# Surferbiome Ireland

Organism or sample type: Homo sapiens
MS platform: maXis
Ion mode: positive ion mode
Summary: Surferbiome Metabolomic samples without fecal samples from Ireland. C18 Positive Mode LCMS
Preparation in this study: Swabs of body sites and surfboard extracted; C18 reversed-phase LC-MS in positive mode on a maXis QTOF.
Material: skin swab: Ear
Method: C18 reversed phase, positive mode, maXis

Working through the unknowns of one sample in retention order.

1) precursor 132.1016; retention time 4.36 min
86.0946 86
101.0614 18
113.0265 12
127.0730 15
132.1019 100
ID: Best ion formula, uncertain: C6H14NO2+.

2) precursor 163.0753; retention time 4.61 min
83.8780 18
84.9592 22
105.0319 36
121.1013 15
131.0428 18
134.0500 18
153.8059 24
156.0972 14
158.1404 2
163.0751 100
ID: Likely formula C10H10O2 ([M+H]+, ion C10H11O2+). Much of the strong signal is not assigned to this ion.

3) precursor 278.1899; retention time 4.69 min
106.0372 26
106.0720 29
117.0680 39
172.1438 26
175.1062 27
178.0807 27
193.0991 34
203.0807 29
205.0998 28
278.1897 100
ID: Best ion formula, uncertain: C20H24N+. A better scan would help confirm this. Much of the strong signal is not assigned to this ion.

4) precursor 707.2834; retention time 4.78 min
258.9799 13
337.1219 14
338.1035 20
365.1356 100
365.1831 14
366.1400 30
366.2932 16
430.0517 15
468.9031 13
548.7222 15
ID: Best ion formula, uncertain: C40H44NaO10+. Another ion of the same compound would help confirm this.

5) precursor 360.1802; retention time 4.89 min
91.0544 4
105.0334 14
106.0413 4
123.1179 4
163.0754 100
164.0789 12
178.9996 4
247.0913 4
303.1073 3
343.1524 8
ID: Composition C20H26NO5+; not identified further. A better scan would help confirm this. Estimated probability 0.91.

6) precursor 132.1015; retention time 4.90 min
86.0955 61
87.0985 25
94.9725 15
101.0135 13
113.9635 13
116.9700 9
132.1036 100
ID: Precursor loses CH2O2 to 86.0955. Low-mass fragments fit 86.0955 C5H12N+. No formula scored well. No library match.

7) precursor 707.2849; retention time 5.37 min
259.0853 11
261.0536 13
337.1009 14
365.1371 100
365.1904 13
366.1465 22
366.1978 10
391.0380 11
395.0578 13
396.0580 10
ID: Best ion formula, uncertain: C40H44NaO10+. Another ion of the same compound would help confirm this. Estimated probability 0.60.

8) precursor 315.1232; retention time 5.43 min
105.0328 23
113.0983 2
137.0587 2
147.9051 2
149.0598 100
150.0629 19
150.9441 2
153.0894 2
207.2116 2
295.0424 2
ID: Likely formula C18H18O5 ([M+H]+, ion C18H19O5+). A better scan would help confirm this. Estimated probability 0.83.
Possible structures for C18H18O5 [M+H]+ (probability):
17% Diethylene glycol dibenzoate, O=C(OCCOCCOC(=O)c1ccccc1)c1ccccc1
83% not listed

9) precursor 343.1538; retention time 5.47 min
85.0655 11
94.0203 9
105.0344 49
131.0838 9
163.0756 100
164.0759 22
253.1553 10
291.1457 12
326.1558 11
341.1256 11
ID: Fragments: 163.0756 C10H11O2+, 105.0344 C7H5O+, 85.0655 C5H9O+. [M+H]+ of C20H22O5; probably Di(propylene glycol) dibenzoate, CC(COCC(C)OC(=O)c1ccccc1)OC(=O)c1ccccc1 or a near isomer. Class: Benzene and substituted derivatives. Estimated probability 0.74.
Possible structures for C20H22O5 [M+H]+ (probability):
44% Di(propylene glycol) dibenzoate, CC(COCC(C)OC(=O)c1ccccc1)OC(=O)c1ccccc1
8% 2-(2-benzoyloxypropoxy)propyl benzoate, CC(COC(=O)c1ccccc1)OCC(C)OC(=O)c1ccccc1
7% 3-(3-benzoyloxypropoxy)propyl benzoate, O=C(OCCCOCCCOC(=O)c1ccccc1)c1ccccc1
41% not listed

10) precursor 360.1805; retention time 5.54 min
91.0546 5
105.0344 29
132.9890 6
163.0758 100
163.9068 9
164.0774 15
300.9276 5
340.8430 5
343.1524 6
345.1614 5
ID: Tentatively Di(propylene glycol) dibenzoate, CC(COCC(C)OC(=O)c1ccccc1)OC(=O)c1ccccc1 or a related isomer (C20H22O5, [M+NH4]+). A better scan would help confirm this. Estimated probability 0.60.
Possible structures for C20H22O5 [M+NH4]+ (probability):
26% Di(propylene glycol) dibenzoate, CC(COCC(C)OC(=O)c1ccccc1)OC(=O)c1ccccc1
9% 2-(2-benzoyloxypropoxy)propyl benzoate, CC(COC(=O)c1ccccc1)OCC(C)OC(=O)c1ccccc1
8% 2-(1-benzoyloxypropan-2-yloxy)propyl benzoate, CC(COC(=O)c1ccccc1)OC(C)COC(=O)c1ccccc1
6% 3-(3-benzoyloxypropoxy)propyl benzoate, O=C(OCCCOCCCOC(=O)c1ccccc1)c1ccccc1
51% not listed

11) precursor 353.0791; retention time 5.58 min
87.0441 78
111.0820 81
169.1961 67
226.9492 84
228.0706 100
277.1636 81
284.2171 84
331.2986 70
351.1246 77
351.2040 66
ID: Low-mass fragments fit 87.0441 C4H7O2+. No formula scored well. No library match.

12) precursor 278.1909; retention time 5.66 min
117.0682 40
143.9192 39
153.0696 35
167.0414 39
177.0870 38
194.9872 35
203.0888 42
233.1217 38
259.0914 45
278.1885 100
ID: Best ion formula, uncertain: C20H24N+. Much of the strong signal is not assigned to this ion.

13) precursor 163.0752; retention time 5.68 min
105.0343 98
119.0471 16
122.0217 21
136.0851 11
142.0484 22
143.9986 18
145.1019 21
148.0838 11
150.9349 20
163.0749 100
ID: Composition C10H11O2+; not identified further. A better scan would help confirm this.

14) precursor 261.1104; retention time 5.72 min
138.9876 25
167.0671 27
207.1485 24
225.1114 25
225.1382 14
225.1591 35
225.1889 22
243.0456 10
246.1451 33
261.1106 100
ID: Best ion formula, uncertain: C13H18NaO4+. Another ion of the same compound would help confirm this.

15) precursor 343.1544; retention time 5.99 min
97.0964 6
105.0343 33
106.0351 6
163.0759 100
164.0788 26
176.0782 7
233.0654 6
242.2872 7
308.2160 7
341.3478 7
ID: Tentatively Di(propylene glycol) dibenzoate, CC(COCC(C)OC(=O)c1ccccc1)OC(=O)c1ccccc1 (C20H22O5, [M+H]+). A better scan would help confirm this. Estimated probability 0.59.
Possible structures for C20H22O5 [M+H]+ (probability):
59% Di(propylene glycol) dibenzoate, CC(COCC(C)OC(=O)c1ccccc1)OC(=O)c1ccccc1
8% 2-(2-benzoyloxypropoxy)propyl benzoate, CC(COC(=O)c1ccccc1)OCC(C)OC(=O)c1ccccc1
6% 3-(3-benzoyloxypropoxy)propyl benzoate, O=C(OCCCOCCCOC(=O)c1ccccc1)c1ccccc1
27% not listed

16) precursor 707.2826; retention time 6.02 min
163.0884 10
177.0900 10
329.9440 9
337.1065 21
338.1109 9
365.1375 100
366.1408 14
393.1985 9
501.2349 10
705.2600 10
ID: Tentatively Di(propylene glycol) dibenzoate, CC(COCC(C)OC(=O)c1ccccc1)OC(=O)c1ccccc1 (C20H22O5, [2M+Na]+). Another ion of the same compound would help confirm this. Estimated probability 0.58.

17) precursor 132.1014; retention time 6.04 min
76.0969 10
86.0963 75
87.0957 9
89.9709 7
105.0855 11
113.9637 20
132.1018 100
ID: Precursor loses CH2O2 to 86.0963. Best ion formula, uncertain: C6H14NO2+. Estimated probability 0.78.
Possible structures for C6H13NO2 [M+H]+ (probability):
13% Leucine, CC(C)CC(N)C(=O)O
87% not listed

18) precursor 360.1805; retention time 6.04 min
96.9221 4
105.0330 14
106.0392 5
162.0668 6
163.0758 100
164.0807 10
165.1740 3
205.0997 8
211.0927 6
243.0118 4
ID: Composition C20H26NO5+; not identified further. A better scan would help confirm this. Estimated probability 0.95.

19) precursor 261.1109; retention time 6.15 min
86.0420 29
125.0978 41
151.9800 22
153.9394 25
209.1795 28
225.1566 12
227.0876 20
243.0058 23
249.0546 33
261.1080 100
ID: Best ion formula, uncertain: C13H18NaO4+. Another ion of the same compound would help confirm this. Much of the strong signal is not assigned to this ion.

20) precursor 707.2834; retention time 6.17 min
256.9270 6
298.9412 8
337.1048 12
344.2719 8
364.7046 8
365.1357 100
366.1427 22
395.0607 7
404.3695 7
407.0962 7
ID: Fragments: 365.1357 C20H22NaO5+, 337.1048 C18H18NaO5+. Best ion formula, uncertain: C40H44NaO10+. Estimated probability 0.54.

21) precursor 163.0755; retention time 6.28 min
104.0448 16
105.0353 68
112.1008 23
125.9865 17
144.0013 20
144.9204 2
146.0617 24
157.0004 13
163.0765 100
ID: Best ion formula, uncertain: C10H11O2+. Much of the strong signal is not assigned to this ion.

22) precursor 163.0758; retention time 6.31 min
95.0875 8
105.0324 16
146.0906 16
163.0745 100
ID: Best ion formula, uncertain: C10H11O2+. A better scan would help confirm this.

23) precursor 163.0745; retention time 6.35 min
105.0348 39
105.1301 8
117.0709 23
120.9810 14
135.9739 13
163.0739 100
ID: Best ion formula, uncertain: C10H11O2+. A better scan would help confirm this.

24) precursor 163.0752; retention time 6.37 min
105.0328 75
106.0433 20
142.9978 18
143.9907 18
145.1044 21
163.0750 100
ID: Likely formula C10H10O2 ([M+H]+, ion C10H11O2+).

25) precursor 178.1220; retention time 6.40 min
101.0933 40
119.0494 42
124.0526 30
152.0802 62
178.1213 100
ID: Best ion formula, uncertain: C11H16NO+. A better scan would help confirm this.

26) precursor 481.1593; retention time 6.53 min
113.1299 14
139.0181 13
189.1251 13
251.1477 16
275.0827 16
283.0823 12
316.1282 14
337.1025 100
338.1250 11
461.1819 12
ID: Tentative formulas, best first: C23H26N2NaO8+ (60% of fragment height). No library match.

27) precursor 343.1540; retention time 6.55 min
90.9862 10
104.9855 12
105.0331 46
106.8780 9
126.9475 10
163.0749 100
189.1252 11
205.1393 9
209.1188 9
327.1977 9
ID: Assigned ions: 163.0749 C10H11O2+, 105.0331 C7H5O+. [M+H]+ of C20H22O5; probably Di(propylene glycol) dibenzoate, CC(COCC(C)OC(=O)c1ccccc1)OC(=O)c1ccccc1 or a near isomer. Class: Benzene and substituted derivatives. Estimated probability 0.74.
Possible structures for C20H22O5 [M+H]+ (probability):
43% Di(propylene glycol) dibenzoate, CC(COCC(C)OC(=O)c1ccccc1)OC(=O)c1ccccc1
8% 3-(3-benzoyloxypropoxy)propyl benzoate, O=C(OCCCOCCCOC(=O)c1ccccc1)c1ccccc1
8% 2-(2-benzoyloxypropoxy)propyl benzoate, CC(COC(=O)c1ccccc1)OCC(C)OC(=O)c1ccccc1
41% not listed

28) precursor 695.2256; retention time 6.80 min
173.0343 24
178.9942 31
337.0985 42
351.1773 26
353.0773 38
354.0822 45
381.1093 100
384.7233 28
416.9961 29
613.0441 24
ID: Tentative formulas, best first: C26H39N4O18+ (82% of fragment height). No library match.

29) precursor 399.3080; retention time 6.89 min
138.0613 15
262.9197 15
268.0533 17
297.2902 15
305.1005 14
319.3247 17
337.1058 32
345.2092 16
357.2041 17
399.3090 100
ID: Best ion formula, uncertain: C21H44NaO5+. Another ion of the same compound would help confirm this. Much of the strong signal is not assigned to this ion.

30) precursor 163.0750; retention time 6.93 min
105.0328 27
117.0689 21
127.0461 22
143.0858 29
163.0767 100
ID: Precursor loses CH2O2 to 117.0689. Best ion formula, uncertain: C10H11O2+. A better scan would help confirm this.

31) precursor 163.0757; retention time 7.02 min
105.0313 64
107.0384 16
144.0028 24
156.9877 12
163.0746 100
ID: Composition C10H11O2+; not identified further. A better scan would help confirm this.

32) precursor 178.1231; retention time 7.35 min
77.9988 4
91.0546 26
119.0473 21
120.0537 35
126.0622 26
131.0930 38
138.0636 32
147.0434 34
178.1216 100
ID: Best ion formula, uncertain: C11H16NO+. The call may need more than this one scan. Much of the strong signal is not assigned to this ion.

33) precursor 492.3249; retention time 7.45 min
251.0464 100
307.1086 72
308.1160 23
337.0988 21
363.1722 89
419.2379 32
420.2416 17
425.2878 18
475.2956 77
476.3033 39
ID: Precursor loses NH3 to 475.2956. Assigned ions: 475.2956 C28H44O4P+, 363.1722 C20H28O4P+, 307.1086 C16H20O4P+, 251.0464 C12H12O4P+. Best ion formula, uncertain: C28H47NO4P+. Estimated probability 0.54.

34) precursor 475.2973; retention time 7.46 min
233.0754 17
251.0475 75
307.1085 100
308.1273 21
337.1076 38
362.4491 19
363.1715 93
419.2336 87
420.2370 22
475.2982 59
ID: Precursor loses C4H8 to 419.2336. Fragment formulas: 363.1715 C20H28O4P+, 307.1085 C16H20O4P+. Best ion formula, uncertain: C28H44O4P+.
